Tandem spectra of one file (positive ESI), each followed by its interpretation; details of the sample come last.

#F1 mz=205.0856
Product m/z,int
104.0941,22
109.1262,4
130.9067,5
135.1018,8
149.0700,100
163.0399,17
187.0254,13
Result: Composition C12H13O3+; not identified further. This scan alone may not settle the call. Some main peaks are unassigned, so the spectrum may be mixed. RT = 9.0 min

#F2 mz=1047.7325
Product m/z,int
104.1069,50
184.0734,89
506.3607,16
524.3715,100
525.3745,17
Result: Composition C52H109N2O14P2+; not identified further. Class: Glycerophospholipids. RT = 9.1 min.
Peak formulas, by exact mass: m/z 506.3607 C26H53NO6P+; m/z 184.0734 C5H15NO4P+; m/z 104.1069 C5H14NO+

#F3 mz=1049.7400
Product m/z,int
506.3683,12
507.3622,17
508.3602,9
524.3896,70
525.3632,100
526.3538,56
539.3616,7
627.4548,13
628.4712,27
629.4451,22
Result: Ion formula probably C52H109N2O14P2+. The selected precursor is its M+2 isotope peak. RT = 9.1 min

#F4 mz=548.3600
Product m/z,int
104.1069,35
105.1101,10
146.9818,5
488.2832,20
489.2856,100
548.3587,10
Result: Ion formula probably C26H54NNaO7P+. The selected precursor is its M+2 isotope peak. RT = 9.2 min

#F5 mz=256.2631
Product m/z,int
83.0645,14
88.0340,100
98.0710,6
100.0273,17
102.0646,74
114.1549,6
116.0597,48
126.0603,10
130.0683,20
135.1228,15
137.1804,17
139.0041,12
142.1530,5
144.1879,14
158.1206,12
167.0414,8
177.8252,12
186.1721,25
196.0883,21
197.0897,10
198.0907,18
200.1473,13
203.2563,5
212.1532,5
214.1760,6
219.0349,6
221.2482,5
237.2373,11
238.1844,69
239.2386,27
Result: Ion formula probably C16H34NO+. RT = 9.2 min

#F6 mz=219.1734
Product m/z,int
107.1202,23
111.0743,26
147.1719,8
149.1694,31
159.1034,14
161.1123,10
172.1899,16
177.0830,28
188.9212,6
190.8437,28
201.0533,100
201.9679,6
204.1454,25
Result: Ion formula probably C15H23O+. This scan alone may not settle the call. Some main peaks are unassigned, so the spectrum may be mixed. RT = 9.2 min

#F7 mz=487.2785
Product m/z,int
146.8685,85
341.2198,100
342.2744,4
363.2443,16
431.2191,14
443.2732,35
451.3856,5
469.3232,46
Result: Ion formula probably C23H45NaO7P+. This scan alone may not settle the call. RT = 9.2 min

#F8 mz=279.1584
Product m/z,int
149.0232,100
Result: Tentatively Dibutyl phthalate, CCCCOC(=O)c1ccccc1C(=O)OCCCC or a related isomer (C16H22O4, [M+H]+). Class: Benzene and substituted derivatives. RT = 9.3 min.
Chance of each structure for C16H22O4 [M+H]+: Dibutyl phthalate, CCCCOC(=O)c1ccccc1C(=O)OCCCC 52%; Diisobutyl phthalate, CC(C)COC(=O)c1ccccc1C(=O)OCC(C)C 7%; MEHP, CCCCC(CC)COC(=O)c1ccccc1C(=O)O 5%; other 36%
Peak formulas, by exact mass: m/z 149.0232 C8H5O3+

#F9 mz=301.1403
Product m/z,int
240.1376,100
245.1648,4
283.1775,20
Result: Ion formula probably C16H22NaO4+. This scan alone may not settle the call. RT = 9.4 min

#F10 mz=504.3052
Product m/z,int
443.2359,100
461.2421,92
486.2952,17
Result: Composition C23H48NNaO7P+; not identified further. This scan alone may not settle the call. Some main peaks are unassigned, so the spectrum may be mixed. RT = 9.4 min

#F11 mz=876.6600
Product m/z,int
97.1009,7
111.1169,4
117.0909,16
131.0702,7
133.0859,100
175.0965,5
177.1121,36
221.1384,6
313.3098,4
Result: Ion C44H94NO15+, likely [M+NH4]+ of C44H90O15; structure open. Class: Organooxygen compounds. RT = 9.4 min.
Chance of each structure for C44H90O15 [M+NH4]+: CCCCCCCCCCCCCCCCOCCOCCOCCOCCOCCOCCOCCOCCOCCOCCOCCOCCOCCOCCO 48%; other 52%
Peak formulas, by exact mass: m/z 313.3098 C20H41O2+; m/z 221.1384 C10H21O5+; m/z 177.1121 C8H17O4+; m/z 175.0965 C8H15O4+; m/z 133.0859 C6H13O3+; m/z 131.0702 C6H11O3+; m/z 117.0909 C6H13O2+; m/z 111.1169 C8H15+; m/z 97.1009 C7H13+

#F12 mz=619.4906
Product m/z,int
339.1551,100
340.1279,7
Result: Ion formula probably C36H68NaO6+. This scan alone may not settle the call. RT = 9.5 min

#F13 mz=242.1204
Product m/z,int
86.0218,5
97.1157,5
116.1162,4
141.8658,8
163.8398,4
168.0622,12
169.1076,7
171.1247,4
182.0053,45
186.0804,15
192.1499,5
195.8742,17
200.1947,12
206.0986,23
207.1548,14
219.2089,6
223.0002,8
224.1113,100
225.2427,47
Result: Ion C12H20NO2S+, likely [M+H]+ of C12H19NO2S; structure open. Some main peaks are unassigned, so the spectrum may be mixed. RT = 9.5 min

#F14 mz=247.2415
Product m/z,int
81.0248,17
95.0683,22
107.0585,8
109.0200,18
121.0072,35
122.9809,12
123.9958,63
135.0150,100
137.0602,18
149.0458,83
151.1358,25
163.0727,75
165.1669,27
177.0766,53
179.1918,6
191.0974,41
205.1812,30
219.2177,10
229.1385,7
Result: Composition C18H31+; not identified further. This scan alone may not settle the call. Some main peaks are unassigned, so the spectrum may be mixed. RT = 9.6 min

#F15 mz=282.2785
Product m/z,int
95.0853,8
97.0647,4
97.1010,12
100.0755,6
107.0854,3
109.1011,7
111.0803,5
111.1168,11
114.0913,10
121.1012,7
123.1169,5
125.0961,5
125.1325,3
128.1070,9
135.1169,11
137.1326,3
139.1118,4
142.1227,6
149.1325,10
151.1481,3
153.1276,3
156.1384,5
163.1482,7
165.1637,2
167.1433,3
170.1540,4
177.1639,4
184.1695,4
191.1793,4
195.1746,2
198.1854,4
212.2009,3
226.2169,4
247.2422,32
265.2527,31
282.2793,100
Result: A weak lead: FA 18:1 amide, C18H35NO, [M+H]+. RT = 9.6 min.
Peak formulas, by exact mass: m/z 282.2793 precursor; m/z 265.2527 C18H33O+; m/z 247.2422 C18H31+; m/z 226.2169 C14H28NO+; m/z 212.2009 C13H26NO+; m/z 198.1854 C12H24NO+; m/z 195.1746 C13H23O+; m/z 184.1695 C11H22NO+; m/z 170.1540 C10H20NO+; m/z 167.1433 C11H19O+; m/z 165.1637 C12H21+; m/z 156.1384 C9H18NO+; m/z 153.1276 C10H17O+; m/z 151.1481 C11H19+; m/z 149.1325 C11H17+; m/z 142.1227 C8H16NO+; m/z 139.1118 C9H15O+; m/z 137.1326 C10H17+; m/z 135.1169 C10H15+; m/z 128.1070 C7H14NO+; m/z 125.1325 C9H17+; m/z 125.0961 C8H13O+; m/z 123.1169 C9H15+; m/z 121.1012 C9H13+; m/z 114.0913 C6H12NO+; m/z 111.1168 C8H15+; m/z 111.0803 C7H11O+; m/z 109.1011 C8H13+; m/z 107.0854 C8H11+; m/z 100.0755 C5H10NO+; m/z 97.1010 C7H13+; m/z 97.0647 C6H9O+; m/z 95.0853 C7H11+

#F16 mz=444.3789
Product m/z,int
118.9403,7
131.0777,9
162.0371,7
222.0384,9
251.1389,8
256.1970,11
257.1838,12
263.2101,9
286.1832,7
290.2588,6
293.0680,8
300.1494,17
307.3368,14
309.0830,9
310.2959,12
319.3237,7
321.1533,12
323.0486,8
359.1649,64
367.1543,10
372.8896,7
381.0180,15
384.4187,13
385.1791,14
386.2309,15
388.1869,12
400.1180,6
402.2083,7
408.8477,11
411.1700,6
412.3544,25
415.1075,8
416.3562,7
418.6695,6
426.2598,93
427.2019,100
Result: Ion formula probably C24H50N3O4+. This scan alone may not settle the call. Some main peaks are unassigned, so the spectrum may be mixed. RT = 9.7 min

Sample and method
Species: Homo sapiens
MS platform: LTQ Velos ETD
Preparation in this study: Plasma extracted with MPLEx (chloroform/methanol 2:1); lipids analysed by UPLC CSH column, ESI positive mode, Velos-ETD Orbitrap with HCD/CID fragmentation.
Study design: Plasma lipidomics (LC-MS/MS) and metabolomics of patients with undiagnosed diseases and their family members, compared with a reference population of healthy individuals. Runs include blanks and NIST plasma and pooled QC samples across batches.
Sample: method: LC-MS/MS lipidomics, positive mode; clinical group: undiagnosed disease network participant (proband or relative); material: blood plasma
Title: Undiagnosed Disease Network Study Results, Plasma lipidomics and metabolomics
